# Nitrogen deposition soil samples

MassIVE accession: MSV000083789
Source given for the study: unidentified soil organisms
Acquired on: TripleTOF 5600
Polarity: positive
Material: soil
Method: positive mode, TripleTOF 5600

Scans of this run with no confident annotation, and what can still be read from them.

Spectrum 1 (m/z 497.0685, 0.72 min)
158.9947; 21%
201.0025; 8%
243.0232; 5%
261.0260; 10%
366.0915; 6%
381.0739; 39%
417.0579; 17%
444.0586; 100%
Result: Formula candidates: C20H21N2O9S2+, score 0.15.

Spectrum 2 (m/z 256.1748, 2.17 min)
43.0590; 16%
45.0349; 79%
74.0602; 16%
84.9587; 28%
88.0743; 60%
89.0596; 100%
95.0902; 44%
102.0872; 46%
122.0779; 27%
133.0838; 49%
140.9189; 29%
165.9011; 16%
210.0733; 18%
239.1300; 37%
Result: The ion is C10H26NO6+. This ion alone may not settle the call.

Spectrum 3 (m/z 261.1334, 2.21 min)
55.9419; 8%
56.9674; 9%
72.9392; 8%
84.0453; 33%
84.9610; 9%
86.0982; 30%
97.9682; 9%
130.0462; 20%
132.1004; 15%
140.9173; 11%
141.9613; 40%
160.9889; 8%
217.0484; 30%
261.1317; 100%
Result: Small ions: 84.0453 C4H6NO+.

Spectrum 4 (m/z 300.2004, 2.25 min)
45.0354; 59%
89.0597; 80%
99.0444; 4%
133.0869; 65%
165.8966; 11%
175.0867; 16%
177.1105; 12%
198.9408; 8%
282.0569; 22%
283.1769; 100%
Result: Likely Hexaethylene glycol, OCCOCCOCCOCCOCCOCCO (C12H26O7, [M+NH4]+).
Peak formulas, by exact mass: 283.1769 = C12H27O7+ (loss of NH3); 133.0869 = C6H13O3+; 99.0444 = C5H7O2+; 89.0597 = C4H9O2+
Chance of each structure for C12H26O7 [M+NH4]+: 0.86 Hexaethylene glycol, OCCOCCOCCOCCOCCOCCO; 0.14 other

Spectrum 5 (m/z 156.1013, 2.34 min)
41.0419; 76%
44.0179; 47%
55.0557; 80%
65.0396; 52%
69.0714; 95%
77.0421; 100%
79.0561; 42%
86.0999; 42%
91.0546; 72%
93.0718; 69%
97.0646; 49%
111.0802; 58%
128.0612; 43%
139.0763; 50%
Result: Likely formula C8H13NO2 ([M+H]+, ion C8H14NO2+). Much of the strong signal is not assigned to this ion.

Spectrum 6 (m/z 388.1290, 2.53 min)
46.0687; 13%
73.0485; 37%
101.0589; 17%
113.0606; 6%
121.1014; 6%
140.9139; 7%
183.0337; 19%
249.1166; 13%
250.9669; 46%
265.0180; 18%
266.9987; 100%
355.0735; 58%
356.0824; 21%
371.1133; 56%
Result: Reads as siloxane background ion.

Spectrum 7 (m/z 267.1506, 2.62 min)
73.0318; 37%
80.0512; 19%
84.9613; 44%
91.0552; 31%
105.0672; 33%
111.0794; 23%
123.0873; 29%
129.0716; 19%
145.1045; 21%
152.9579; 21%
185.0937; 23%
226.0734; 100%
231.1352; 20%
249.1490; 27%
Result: Small ions: 91.0552 C7H7+.

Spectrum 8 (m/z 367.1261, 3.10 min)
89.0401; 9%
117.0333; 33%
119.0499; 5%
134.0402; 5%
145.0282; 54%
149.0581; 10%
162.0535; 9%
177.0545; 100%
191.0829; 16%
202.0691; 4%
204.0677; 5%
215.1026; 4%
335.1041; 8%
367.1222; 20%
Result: Tentative composition C20H19N2O5+.
Peak formulas, by exact mass: 335.1041 = C19H15N2O4+ (loss of CH4O); 202.0691 = C8H12NO5+; 191.0829 = C10H11N2O2+; 177.0545 = C10H9O3+; 162.0535 = C9H8NO2+; 145.0282 = C9H5O2+; 119.0499 = C8H7O+; 117.0333 = C8H5O+
Chance of each structure for C20H18N2O5 [M+H]+: 0.12 COc1cc(C=CC(=O)NCC(=O)c2c[nH]c3ccc(O)cc23)ccc1O; 0.04 COc1cc(C=CC(=O)OC(C)c2nc3ccccc3c(=O)[nH]2)ccc1O; 0.84 other

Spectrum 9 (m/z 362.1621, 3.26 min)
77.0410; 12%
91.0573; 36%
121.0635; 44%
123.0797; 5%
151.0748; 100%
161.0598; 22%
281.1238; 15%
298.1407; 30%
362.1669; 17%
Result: Formula candidates: C16H28NO6S+, score 0.39.

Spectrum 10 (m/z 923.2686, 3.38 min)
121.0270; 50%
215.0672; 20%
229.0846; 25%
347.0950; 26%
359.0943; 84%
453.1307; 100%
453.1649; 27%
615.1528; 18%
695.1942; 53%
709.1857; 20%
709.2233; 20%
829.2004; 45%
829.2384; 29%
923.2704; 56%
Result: Tentative composition C56H43O13+. Likely class: 2-arylbenzofuran flavonoids.
Peak formulas, by exact mass: 923.2704 = C56H43O13+ (precursor); 829.2384 = C54H37O9+ (loss of C2H6O4); 829.2004 = C53H33O10+ (loss of C3H10O3); 615.1528 = C33H27O12+; 453.1649 = C36H21+; 347.0950 = C14H19O10+; 229.0846 = C14H13O3+; 121.0270 = C7H5O2+
Chance of each structure for C56H42O13 [M+H]+: 0.28 O=C(c1ccc(O)cc1)C1c2c(C3c4cc(O)cc5c4C(c4cc(O)cc(O)c4C3c3ccc(O)cc3)C(c3ccc(O)cc3)O5)c(O)cc(O)c2C(c2ccc(O)cc2)C1c1cc(O)cc(O)c1; 0.14 Caraganaphenol A, O=C(c1ccc(O)cc1)C1c2c3c(cc(O)c2C(c2ccc(O)cc2)C1c1cc(O)cc(O)c1)OC(c1ccc(O)cc1)C3c1cc(O)cc2c1C(c1cc(O)cc(O)c1)C(c1ccc(O)cc1)O2; 0.06 Oc1ccc(C2Oc3cc(O)cc4c3C2c2cc(O)cc(O)c2C(c2ccc(O)cc2)C4OC2c3cc(O)cc4c3C(c3cc(O)cc(O)c3C2c2ccc(O)cc2)C(c2ccc(O)cc2)O4)cc1; 0.03 Oc1ccc(C2Oc3ccc(C4Oc5cc(O)cc6c5C4c4cc(O)cc(O)c4C(c4ccc(O)cc4)C6O)cc3C2c2cc(O)cc3c2C(c2cc(O)cc(O)c2)C(c2ccc(O)cc2)O3)cc1; 0.03 O=C(c1ccc(O)cc1)C1c2c3c(cc(O)c2C(c2ccc(O)cc2)C1c1cc(O)cc(O)c1)OC(c1ccc(O)cc1)C3c1cc2c(cc1O)OC(c1ccc(O)cc1)C2c1cc(O)cc(O)c1; 0.46 other

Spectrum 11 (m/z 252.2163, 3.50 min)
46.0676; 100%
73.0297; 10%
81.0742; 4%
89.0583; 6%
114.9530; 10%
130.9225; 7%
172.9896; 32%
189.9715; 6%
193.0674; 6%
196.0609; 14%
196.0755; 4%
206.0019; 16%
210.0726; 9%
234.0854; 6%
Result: No annotation.

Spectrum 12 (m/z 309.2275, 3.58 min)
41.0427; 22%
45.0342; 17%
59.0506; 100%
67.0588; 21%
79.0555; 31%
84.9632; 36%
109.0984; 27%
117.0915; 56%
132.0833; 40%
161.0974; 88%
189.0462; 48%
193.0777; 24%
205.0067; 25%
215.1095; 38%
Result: Small ions: 79.0555 C6H7+, 59.0506 C3H7O+, 45.0342 C2H5O+. Formula candidates: C15H33O6+, score 0.14.

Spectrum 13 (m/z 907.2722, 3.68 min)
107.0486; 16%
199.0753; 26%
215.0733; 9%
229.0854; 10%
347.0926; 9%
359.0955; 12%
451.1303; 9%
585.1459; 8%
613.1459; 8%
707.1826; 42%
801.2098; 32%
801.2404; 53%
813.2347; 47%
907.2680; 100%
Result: Tentative composition C56H43O12+.
Peak formulas, by exact mass: 907.2680 = C56H43O12+ (precursor); 813.2347 = C50H37O11+ (loss of C6H6O); 801.2098 = C52H33O9+; 451.1303 = C32H19O3+; 359.0955 = C15H19O10+; 347.0926 = C21H15O5+; 229.0854 = C14H13O3+; 199.0753 = C13H11O2+; 107.0486 = C7H7O+

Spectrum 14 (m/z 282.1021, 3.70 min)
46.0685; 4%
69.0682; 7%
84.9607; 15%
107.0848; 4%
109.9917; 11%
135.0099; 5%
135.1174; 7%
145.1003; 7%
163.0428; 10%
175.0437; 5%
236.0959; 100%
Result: Losses from the precursor: CH2O2 to 236.0959. Small ions: 135.1174 C10H15+.

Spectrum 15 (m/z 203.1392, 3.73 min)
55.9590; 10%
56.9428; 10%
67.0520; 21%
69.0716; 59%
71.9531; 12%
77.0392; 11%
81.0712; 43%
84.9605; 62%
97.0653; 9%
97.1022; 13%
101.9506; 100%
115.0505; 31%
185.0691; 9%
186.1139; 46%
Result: Tentative composition C9H19N2O3+. The call may need more than this one scan. Much of the strong signal is not assigned to this ion.

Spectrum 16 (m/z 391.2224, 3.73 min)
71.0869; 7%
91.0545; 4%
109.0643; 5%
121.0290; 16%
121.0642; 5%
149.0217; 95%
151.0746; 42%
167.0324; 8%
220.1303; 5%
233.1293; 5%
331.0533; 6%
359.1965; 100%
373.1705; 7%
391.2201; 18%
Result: Losses from the precursor: CH4O to 359.1965. Small ions: 71.0869 C5H11+.

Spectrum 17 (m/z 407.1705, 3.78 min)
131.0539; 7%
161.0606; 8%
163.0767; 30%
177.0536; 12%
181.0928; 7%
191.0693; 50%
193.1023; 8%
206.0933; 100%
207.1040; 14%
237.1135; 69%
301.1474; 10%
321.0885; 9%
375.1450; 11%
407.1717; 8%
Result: Losses from the precursor: CH4O to 375.1450. Formula candidates: C22H23N4O4+, score 0.14.

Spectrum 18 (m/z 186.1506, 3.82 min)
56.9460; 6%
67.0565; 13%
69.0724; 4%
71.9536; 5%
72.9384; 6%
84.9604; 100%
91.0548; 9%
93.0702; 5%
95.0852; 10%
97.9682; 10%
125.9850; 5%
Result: Tentative composition C10H20NO2+. This ion alone may not settle the call. Much of the strong signal is not assigned to this ion.

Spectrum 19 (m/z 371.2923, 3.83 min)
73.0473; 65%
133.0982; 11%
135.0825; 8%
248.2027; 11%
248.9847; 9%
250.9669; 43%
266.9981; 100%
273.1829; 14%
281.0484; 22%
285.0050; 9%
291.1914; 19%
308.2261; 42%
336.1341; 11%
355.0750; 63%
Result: Reads as siloxane background ion.

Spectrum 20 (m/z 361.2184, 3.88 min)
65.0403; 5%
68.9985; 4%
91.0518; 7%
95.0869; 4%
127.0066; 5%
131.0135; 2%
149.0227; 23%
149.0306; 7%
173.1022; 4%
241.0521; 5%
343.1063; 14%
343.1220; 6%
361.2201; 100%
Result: The ion is C16H34NaO7+. This ion alone may not settle the call.

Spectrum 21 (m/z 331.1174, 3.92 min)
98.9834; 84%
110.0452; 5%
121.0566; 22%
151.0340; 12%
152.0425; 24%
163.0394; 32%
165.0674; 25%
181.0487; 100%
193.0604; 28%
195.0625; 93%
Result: Tentative composition C18H19O6+. Much of the strong signal is not assigned to this ion.

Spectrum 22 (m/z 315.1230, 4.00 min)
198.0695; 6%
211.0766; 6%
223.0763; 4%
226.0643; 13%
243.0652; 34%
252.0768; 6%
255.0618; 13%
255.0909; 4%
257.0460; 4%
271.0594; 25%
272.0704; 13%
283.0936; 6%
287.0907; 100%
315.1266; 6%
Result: Tentative composition C18H19O5+.
Peak formulas, by exact mass: 287.0907 = C16H15O5+ (loss of C2H4); 271.0594 = C15H11O5+ (loss of C3H8); 257.0460 = C14H9O5+ (loss of C4H10); 243.0652 = C14H11O4+ (loss of C4H8O); 223.0763 = C15H11O2+ (loss of C3H8O3); 211.0766 = C14H11O2+

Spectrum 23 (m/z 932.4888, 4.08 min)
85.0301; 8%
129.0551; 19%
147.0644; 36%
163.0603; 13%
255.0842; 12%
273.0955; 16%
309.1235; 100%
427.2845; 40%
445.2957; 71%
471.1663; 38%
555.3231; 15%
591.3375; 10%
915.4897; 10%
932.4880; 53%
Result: Likely formula C45H70O19 ([M+NH4]+, ion C45H74NO19+).
Peak formulas, by exact mass: 932.4880 = C45H74NO19+ (precursor); 591.3375 = C29H51O12+; 445.2957 = C27H41O5+; 427.2845 = C27H39O4+; 273.0955 = C12H17O7+; 255.0842 = C12H15O6+; 163.0603 = C6H11O5+; 147.0644 = C6H11O4+; 129.0551 = C6H9O3+
Chance of each structure for C45H70O19 [M+NH4]+: 0.14 C=C1CCC2(OC1)OC1CC3C4CC=C5CC(OC6OC(CO)C(OC7OC(CO)C(O)C(O)C7O)C(O)C6OC6OC(C)C(O)C(O)C6O)C(O)C(O)C5(C)C4CCC3(C)C1C2C; 0.86 other

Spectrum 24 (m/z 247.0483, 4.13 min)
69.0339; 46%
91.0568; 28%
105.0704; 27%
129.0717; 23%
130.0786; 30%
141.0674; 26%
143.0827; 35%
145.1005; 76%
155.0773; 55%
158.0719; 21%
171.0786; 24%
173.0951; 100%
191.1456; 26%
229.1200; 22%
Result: The ion is C13H8N2NaO2+. This ion alone may not settle the call. Much of the strong signal is not assigned to this ion.

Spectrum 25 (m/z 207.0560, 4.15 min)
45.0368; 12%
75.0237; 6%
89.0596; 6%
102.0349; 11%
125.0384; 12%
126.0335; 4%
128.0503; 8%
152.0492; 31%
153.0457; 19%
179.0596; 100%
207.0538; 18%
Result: The ion is C13H7N2O+.
Peak formulas, by exact mass: 207.0538 = C13H7N2O+ (precursor); 179.0596 = C12H7N2+ (loss of CO); 152.0492 = C11H6N+ (loss of C2HNO); 102.0349 = C7H4N+
Chance of each structure for C13H8N2O2 [M+H-H2O]+: 0.30 phenazine-1-carboxylic acid, O=C(O)c1cccc2nc3ccccc3nc12; 0.70 other

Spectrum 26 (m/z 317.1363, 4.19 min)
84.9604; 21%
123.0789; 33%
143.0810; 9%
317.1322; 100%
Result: The ion is C13H26KO6+. This ion alone may not settle the call.

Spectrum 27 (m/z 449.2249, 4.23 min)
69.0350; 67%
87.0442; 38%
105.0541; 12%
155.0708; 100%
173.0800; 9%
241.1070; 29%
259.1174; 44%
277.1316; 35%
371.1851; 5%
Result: Small ions: 105.0541 C4H9O3+, 87.0442 C4H7O2+.

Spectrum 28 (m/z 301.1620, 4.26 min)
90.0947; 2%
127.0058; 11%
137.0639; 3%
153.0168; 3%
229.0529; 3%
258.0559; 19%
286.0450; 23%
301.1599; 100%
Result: The ion is C13H26NaO6+. This ion alone may not settle the call.

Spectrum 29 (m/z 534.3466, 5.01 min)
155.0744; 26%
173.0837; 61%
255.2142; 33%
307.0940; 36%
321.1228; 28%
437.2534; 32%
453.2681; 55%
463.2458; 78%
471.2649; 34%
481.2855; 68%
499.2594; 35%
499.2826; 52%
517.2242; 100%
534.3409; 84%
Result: Unknown.
